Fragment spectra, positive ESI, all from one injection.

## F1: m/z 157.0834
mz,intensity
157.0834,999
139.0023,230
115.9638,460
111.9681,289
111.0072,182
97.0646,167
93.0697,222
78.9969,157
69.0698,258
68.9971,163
Ion formula probably C6H14NaO3+. A better scan would help confirm this. Much of the strong signal is not assigned to this ion. RT = 3.4 min

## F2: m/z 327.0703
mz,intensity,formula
171.0287,21,
154.0216,26,
153.0180,999,C7H5O4+
127.0387,40,C6H7O3+
98.9840,333,
75.0260,78,
Ion formula C14H15O9+; adduct and structure open. RT = 3.4 min.
Structure candidates, most likely first: Theogallin, O=C(OC1CC(O)(C(=O)O)CC(O)C1O)c1cc(O)c(O)c(O)c1 as [M+H-H2O]+, p=0.30 | 5-Galloylshikimic acid, O=C(O)C1=CC(O)C(O)C(OC(=O)c2cc(O)c(O)c(O)c2)C1 as [M+H]+, p=0.18 | O=C(O)C1=CC(O)C(OC(=O)c2cc(O)c(O)c(O)c2)C(O)C1 as [M+H]+, p=0.06 | 4-O-Galloylquinic acid, O=C(OC1C(O)CC(O)(C(=O)O)CC1O)c1cc(O)c(O)c(O)c1 as [M+H-H2O]+, p=0.05 | O=C(OC1(C(=O)O)CC(O)C(O)C(O)C1)c1cc(O)c(O)c(O)c1 as [M+H-H2O]+, p=0.04 | none of these, p=0.37

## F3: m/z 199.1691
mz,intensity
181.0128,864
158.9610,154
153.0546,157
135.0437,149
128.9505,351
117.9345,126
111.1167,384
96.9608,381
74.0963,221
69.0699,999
C12H23O2+; most likely C12H22O2 as [M+H]+. No structure assigned. Much of the strong signal is not assigned to this ion. RT = 3.4 min

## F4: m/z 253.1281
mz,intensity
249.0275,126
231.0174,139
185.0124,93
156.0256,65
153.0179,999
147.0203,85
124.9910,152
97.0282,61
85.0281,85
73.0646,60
Low-mass fragments fit 73.0646 C4H9O+. RT = 3.4 min

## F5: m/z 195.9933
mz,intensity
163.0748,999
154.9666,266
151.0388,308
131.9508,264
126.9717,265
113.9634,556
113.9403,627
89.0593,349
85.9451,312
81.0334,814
No confident match or formula. RT = 3.4 min

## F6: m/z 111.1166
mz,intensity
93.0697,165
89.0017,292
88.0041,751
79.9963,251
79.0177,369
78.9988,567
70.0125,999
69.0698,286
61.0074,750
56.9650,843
Ion formula probably C8H15+. May be an in-source fragment. Much of the strong signal is not assigned to this ion. RT = 3.4 min

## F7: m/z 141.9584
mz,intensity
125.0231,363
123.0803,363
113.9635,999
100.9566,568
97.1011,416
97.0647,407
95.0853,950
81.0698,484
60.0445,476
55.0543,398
Likely iron adduct ion: FeC3H4NO2+. RT = 3.4 min

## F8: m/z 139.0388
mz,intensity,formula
139.0387,576,C7H7O3+ precursor
121.0281,204,C7H5O2+ (loss of H2O)
111.0438,999,C6H7O2+ (loss of CO)
98.9612,391,
93.0698,271,
93.0334,410,C6H5O+ (loss of CH2O2)
84.9595,291,
83.0490,285,C5H7O+ (loss of C2O2)
65.0385,274,C5H5+ (loss of C2H2O3)
56.9650,419,
Tentatively 3,4-Dihydroxybenzaldehyde, O=Cc1ccc(O)c(O)c1 (C7H6O3, [M+H]+). RT = 3.5 min.
Structure candidates for C7H6O3 [M+H]+, most likely first: 3,4-Dihydroxybenzaldehyde, O=Cc1ccc(O)c(O)c1, p=0.59 | 2,3-Dihydroxybenzaldehyde, O=Cc1cccc(O)c1O, p=0.06 | 2,5-Dihydroxybenzaldehyde, O=Cc1cc(O)ccc1O, p=0.04 | none of these, p=0.31

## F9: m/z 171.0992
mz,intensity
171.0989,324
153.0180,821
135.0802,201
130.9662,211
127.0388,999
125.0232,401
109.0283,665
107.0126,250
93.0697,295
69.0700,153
Ion formula C7H16NaO3+; adduct and structure open. This ion alone may not settle the call. Much of the strong signal is not assigned to this ion. RT = 3.5 min

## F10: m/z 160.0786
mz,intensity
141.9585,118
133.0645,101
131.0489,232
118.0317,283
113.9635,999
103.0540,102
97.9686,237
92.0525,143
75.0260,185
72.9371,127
Precursor loses C3H6 to 118.0317. RT = 3.5 min

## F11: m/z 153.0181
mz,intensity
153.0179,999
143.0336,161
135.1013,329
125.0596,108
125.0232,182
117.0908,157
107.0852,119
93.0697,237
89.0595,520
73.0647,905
Ion formula probably C7H5O4+. Much of the strong signal is not assigned to this ion. RT = 3.5 min

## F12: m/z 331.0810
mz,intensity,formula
285.0752,160,C16H13O5+ (loss of CH2O2)
226.9869,102,
203.0336,384,C11H7O4+
177.0549,327,C10H9O3+
154.0212,86,
153.0185,706,C7H5O4+
149.0595,291,C9H9O2+
149.0233,660,C8H5O3+
98.9841,683,
91.0541,999,C7H7+
Ion formula C17H15O7+; adduct and structure open. A better scan would help confirm this. RT = 3.5 min

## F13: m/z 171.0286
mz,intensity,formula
171.0282,392,C7H7O5+ precursor
153.0180,712,C7H5O4+ (loss of H2O)
135.0805,231,
130.9661,281,
127.0387,999,C6H7O3+ (loss of CO2)
125.0230,349,C6H5O3+ (loss of CH2O2)
109.0283,582,C6H5O2+ (loss of CH2O3)
107.0126,216,
93.0698,370,
69.0699,223,
[M+H]+ of C7H6O5; a weak lead is Gallic acid, O=C(O)c1cc(O)c(O)c(O)c1 or something close to it. RT = 3.5 min.
Structure candidates for C7H6O5 [M+H]+, most likely first: Gallic acid, O=C(O)c1cc(O)c(O)c(O)c1, p=0.25 | 7-oxabicyclo[4.2.0]octa-1(6),2,4-triene-4,5,8,8-tetrol, Oc1ccc2c(c1O)OC2(O)O, p=0.04 | none of these, p=0.71

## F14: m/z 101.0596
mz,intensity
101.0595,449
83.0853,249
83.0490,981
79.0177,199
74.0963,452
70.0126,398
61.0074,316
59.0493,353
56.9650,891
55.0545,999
Ion formula C5H9O2+; adduct and structure open. May be an in-source fragment. RT = 3.6 min

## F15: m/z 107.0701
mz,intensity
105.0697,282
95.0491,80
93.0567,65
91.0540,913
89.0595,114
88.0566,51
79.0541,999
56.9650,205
Ion formula C4H11O3+; adduct and structure open. Much of the strong signal is not assigned to this ion. RT = 3.6 min

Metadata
The study covers: Aspergillaceae sp., Meruliaceae sp.
Mass spectrometer: Q Exactive Plus
Preparation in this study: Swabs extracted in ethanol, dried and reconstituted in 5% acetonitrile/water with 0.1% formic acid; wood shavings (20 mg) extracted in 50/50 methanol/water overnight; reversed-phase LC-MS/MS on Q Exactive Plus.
Material: unwetted wood shavings
Extract: 50/50 methanol/water
Study: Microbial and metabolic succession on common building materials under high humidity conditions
Tags: metabolomics, built environment, wood
